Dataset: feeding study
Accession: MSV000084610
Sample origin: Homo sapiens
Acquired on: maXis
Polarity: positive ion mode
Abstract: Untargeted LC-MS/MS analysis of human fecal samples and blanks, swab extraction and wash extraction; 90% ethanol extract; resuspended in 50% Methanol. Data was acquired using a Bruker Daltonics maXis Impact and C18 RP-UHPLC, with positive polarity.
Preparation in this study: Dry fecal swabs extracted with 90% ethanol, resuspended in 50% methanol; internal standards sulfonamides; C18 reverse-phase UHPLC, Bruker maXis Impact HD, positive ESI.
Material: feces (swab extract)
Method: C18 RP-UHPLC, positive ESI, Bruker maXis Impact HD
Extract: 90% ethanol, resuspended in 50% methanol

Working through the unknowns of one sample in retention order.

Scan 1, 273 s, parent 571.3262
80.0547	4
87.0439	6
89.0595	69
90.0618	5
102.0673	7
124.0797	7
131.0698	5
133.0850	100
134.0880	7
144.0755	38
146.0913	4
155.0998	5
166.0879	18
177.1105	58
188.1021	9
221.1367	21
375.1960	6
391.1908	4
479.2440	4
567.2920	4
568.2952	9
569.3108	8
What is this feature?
Low-mass fragments fit 89.0595 C4H9O2+, 87.0439 C4H7O2+. No confident formula. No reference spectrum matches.

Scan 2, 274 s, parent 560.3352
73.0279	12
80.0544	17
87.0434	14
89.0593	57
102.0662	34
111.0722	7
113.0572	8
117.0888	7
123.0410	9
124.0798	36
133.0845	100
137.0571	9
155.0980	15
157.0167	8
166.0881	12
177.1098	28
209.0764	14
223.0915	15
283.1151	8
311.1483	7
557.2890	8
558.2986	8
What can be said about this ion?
Low-mass fragments fit 89.0593 C4H9O2+, 87.0434 C4H7O2+, 73.0279 C3H5O2+. No confident formula. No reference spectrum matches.

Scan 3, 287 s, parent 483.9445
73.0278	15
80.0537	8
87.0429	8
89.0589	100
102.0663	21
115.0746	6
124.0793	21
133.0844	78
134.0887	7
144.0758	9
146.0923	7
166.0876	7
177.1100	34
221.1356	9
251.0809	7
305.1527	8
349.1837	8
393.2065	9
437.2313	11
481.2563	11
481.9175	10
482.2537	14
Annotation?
Low-mass fragments fit 89.0589 C4H9O2+, 87.0429 C4H7O2+, 73.0278 C3H5O2+. No confident formula. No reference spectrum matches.

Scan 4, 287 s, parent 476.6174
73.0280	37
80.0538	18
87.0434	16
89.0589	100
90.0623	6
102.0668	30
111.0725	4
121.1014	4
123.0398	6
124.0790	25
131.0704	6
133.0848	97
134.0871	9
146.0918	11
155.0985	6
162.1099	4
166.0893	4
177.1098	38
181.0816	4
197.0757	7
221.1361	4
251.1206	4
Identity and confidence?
Low-mass fragments fit 89.0589 C4H9O2+, 87.0434 C4H7O2+, 73.0280 C3H5O2+. No confident formula. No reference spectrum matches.

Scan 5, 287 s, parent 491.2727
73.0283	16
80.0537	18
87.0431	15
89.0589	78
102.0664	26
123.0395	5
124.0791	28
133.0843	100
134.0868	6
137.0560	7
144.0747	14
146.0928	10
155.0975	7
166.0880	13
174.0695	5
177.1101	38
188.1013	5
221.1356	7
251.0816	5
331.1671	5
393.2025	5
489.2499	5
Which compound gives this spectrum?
Low-mass fragments fit 89.0589 C4H9O2+, 87.0431 C4H7O2+, 73.0283 C3H5O2+. No confident formula. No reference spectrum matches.

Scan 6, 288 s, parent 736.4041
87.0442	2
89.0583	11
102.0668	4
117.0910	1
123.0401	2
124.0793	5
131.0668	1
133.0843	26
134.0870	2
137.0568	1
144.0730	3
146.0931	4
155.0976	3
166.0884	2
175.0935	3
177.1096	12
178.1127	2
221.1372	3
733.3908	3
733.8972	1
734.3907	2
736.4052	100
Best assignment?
Low-mass fragments fit 89.0583 C4H9O2+, 87.0442 C4H7O2+. No confident formula. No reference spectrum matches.

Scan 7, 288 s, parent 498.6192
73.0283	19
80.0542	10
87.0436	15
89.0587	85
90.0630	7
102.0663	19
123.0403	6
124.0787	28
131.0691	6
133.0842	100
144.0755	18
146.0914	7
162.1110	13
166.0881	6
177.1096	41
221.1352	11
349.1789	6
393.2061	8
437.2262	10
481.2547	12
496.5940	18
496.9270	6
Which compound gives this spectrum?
Low-mass fragments fit 89.0587 C4H9O2+, 87.0436 C4H7O2+, 73.0283 C3H5O2+. No confident formula. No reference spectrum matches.

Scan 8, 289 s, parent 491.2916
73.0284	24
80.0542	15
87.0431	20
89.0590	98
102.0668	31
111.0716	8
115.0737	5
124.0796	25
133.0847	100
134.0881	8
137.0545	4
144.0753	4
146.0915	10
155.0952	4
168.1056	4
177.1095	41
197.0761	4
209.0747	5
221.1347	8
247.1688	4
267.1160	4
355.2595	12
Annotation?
Low-mass fragments fit 89.0590 C4H9O2+, 87.0431 C4H7O2+, 73.0284 C3H5O2+. No confident formula. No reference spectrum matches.

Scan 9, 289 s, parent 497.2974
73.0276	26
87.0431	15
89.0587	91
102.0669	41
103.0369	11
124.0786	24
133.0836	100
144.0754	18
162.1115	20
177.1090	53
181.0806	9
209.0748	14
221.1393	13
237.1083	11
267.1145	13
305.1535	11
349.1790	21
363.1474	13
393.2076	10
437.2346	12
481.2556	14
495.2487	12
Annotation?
Low-mass fragments fit 103.0369 C4H7O3+, 89.0587 C4H9O2+, 87.0431 C4H7O2+, 73.0276 C3H5O2+. No confident formula. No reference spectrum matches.

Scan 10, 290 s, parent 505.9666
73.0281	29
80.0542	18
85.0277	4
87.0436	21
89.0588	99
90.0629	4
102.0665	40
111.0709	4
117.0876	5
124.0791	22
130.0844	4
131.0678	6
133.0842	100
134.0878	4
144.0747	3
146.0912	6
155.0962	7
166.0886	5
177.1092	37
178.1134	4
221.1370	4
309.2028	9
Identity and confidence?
Low-mass fragments fit 89.0588 C4H9O2+, 87.0436 C4H7O2+, 73.0281 C3H5O2+. No confident formula. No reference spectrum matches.

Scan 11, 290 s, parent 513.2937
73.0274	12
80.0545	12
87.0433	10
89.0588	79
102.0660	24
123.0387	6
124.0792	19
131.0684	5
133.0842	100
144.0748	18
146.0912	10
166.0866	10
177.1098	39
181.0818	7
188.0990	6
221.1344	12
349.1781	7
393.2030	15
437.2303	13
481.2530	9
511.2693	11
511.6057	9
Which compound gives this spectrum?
Low-mass fragments fit 89.0588 C4H9O2+, 87.0433 C4H7O2+, 73.0274 C3H5O2+. No confident formula. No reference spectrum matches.

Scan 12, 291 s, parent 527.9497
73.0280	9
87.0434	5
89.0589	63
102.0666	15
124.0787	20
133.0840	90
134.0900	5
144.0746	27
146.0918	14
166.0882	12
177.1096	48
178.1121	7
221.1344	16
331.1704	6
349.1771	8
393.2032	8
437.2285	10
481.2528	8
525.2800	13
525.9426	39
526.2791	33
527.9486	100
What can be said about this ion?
Low-mass fragments fit 144.0746 C5H10N3O2+, 89.0589 C4H9O2+, 87.0434 C4H7O2+, 73.0280 C3H5O2+. No confident formula. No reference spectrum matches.

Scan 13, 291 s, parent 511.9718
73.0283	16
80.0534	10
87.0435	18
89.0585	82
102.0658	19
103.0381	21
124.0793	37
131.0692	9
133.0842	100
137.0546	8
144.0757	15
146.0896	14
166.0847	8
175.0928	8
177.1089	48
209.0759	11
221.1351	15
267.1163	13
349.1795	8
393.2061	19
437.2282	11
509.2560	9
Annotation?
Low-mass fragments fit 103.0381 C4H7O3+, 89.0585 C4H9O2+, 87.0435 C4H7O2+, 73.0283 C3H5O2+. No confident formula. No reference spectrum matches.

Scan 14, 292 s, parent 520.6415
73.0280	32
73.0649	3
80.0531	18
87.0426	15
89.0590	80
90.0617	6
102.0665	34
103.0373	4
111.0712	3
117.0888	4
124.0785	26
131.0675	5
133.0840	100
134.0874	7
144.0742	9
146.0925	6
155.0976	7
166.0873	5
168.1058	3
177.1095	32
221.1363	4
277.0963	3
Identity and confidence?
Low-mass fragments fit 89.0590 C4H9O2+, 87.0426 C4H7O2+, 73.0280 C3H5O2+. No confident formula. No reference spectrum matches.

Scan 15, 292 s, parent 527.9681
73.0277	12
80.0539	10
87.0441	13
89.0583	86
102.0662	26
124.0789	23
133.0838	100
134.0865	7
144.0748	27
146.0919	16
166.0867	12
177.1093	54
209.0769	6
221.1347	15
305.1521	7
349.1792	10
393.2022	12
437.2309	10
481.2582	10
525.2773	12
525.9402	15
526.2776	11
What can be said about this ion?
Low-mass fragments fit 89.0583 C4H9O2+, 87.0441 C4H7O2+, 73.0277 C3H5O2+. No confident formula. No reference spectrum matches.

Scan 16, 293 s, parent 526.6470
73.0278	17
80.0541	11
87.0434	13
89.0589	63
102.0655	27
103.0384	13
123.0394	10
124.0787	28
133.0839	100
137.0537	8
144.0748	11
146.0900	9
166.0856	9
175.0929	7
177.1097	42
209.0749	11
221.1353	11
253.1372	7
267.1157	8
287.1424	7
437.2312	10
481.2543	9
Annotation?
Low-mass fragments fit 146.0900 C5H12N3O2+, 103.0384 C4H7O3+, 89.0589 C4H9O2+, 87.0434 C4H7O2+, 73.0278 C3H5O2+. No confident formula. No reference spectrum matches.

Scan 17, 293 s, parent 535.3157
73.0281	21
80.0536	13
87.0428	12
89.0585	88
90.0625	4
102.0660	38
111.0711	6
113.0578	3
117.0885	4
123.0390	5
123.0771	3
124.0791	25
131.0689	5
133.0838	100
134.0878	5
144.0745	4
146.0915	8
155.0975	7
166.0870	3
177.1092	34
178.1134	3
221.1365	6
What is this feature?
Low-mass fragments fit 89.0585 C4H9O2+, 87.0428 C4H7O2+, 73.0281 C3H5O2+. No confident formula. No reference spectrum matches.

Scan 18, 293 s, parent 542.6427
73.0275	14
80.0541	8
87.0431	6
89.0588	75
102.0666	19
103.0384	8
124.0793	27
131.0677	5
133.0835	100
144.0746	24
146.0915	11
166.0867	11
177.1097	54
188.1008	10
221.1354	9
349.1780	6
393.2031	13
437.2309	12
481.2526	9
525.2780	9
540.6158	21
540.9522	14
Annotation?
Low-mass fragments fit 144.0746 C5H10N3O2+, 89.0588 C4H9O2+, 87.0431 C4H7O2+, 73.0275 C3H5O2+. No confident formula. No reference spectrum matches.

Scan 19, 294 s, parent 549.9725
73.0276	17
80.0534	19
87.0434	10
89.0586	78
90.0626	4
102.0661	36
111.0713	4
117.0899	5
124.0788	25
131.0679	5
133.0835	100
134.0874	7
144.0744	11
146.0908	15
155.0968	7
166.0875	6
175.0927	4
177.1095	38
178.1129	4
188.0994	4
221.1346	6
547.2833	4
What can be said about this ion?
Low-mass fragments fit 144.0744 C5H10N3O2+, 89.0586 C4H9O2+, 87.0434 C4H7O2+, 73.0276 C3H5O2+. No confident formula. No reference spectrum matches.

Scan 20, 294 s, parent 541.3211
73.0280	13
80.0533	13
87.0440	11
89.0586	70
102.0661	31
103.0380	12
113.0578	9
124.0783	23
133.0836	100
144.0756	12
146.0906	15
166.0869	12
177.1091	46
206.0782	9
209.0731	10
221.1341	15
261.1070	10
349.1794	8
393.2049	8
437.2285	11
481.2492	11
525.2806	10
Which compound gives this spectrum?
Low-mass fragments fit 103.0380 C4H7O3+, 89.0586 C4H9O2+, 87.0440 C4H7O2+, 73.0280 C3H5O2+. No confident formula. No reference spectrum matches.

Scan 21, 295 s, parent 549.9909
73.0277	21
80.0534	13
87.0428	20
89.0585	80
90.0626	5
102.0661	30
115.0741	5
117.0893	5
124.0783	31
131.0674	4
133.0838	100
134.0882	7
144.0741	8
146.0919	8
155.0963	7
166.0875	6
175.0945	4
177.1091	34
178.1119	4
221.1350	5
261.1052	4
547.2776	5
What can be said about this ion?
Low-mass fragments fit 89.0585 C4H9O2+, 87.0428 C4H7O2+, 73.0277 C3H5O2+. No confident formula. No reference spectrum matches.

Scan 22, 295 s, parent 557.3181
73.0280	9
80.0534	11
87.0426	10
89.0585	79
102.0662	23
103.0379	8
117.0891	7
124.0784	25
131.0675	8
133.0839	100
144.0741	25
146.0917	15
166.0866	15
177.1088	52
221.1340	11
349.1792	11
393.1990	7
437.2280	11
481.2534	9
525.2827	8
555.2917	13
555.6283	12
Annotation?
Low-mass fragments fit 103.0379 C4H7O3+, 89.0585 C4H9O2+, 87.0426 C4H7O2+, 73.0280 C3H5O2+. No confident formula. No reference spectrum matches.
